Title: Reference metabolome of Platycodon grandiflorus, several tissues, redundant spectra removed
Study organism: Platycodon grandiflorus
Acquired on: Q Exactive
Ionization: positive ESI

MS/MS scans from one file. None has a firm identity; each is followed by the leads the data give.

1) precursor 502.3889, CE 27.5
strong (50-100%): 233.154 [C15H21O2+]. medium (10-50%): 121.065 [C8H9O+]; 425.341 [C29H45O2+ (loss of C2H7NO2)]; 139.075 [C8H11O2+]; 95.086 [C7H11+]; 125.060 [C7H9O2+]; 215.143 [C15H19O+]; 133.101 [C10H13+]. weak (0-10%): 191.179 [C14H23+]; 189.128 [C13H17O+].
Interpretation: Tentative composition C31H52NO4+.

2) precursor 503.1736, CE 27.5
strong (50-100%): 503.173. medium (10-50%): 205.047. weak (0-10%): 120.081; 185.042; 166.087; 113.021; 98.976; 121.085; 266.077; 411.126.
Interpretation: By mass alone: 120.081 C8H10N+.

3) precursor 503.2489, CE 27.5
strong (50-100%): 455.316; 133.101 [C10H13+]; 105.070 [C8H9+]. medium (10-50%): 95.086 [C7H11+]; 119.086 [C9H11+]; 167.143 [C11H19O+]; 107.086 [C8H11+]; 81.071 [C6H9+]; 93.071 [C7H9+]; 145.101 [C11H13+].
Interpretation: The ion is C24H39O11+.

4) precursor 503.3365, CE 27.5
strong (50-100%): 455.316 [C29H43O4+ (loss of CH4O2)]. medium (10-50%): 119.086 [C9H11+]; 95.086 [C7H11+]; 187.148 [C14H19+]; 145.101 [C11H13+]; 203.143 [C14H19O+]; 107.086 [C8H11+]; 105.070 [C8H9+]; 133.101 [C10H13+]; 93.070 [C7H9+].
Interpretation: Likely formula C30H46O6 ([M+H]+, ion C30H47O6+).

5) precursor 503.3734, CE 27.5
strong (50-100%): 425.342 [C29H45O2+ (loss of C2H6O3)]; 95.086 [C7H11+]; 123.117 [C9H15+]; 107.086 [C8H11+]. medium (10-50%): 135.117 [C10H15+]; 121.102 [C9H13+]; 81.071 [C6H9+]; 119.086 [C9H11+]; 109.102 [C8H13+]; 133.101 [C10H13+].
Interpretation: Likely formula C31H50O5 ([M+H]+, ion C31H51O5+).

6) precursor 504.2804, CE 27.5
strong (50-100%): 456.319; 107.086 [C8H11+]; 85.029 [C4H5O2+]; 203.180 [C15H23+]; 95.086 [C7H11+]; 81.071 [C6H9+]; 127.039 [C6H7O3+]; 119.086 [C9H11+]; 109.101 [C8H13+]; 105.070 [C8H9+].
Interpretation: Tentative composition C24H42NO10+. The call may need more than this one scan.

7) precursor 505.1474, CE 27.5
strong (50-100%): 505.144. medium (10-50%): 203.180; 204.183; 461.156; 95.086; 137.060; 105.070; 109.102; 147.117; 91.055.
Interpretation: By mass alone: 147.117 C11H15+, 109.102 C8H13+, 105.070 C8H9+, 95.086 C7H11+.

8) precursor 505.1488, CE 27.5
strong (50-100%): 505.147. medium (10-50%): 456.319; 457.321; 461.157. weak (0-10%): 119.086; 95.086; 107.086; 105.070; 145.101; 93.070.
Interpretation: By mass alone: 145.101 C11H13+, 119.086 C9H11+, 107.086 C8H11+, 105.070 C8H9+, 95.086 C7H11+, 93.070 C7H9+.
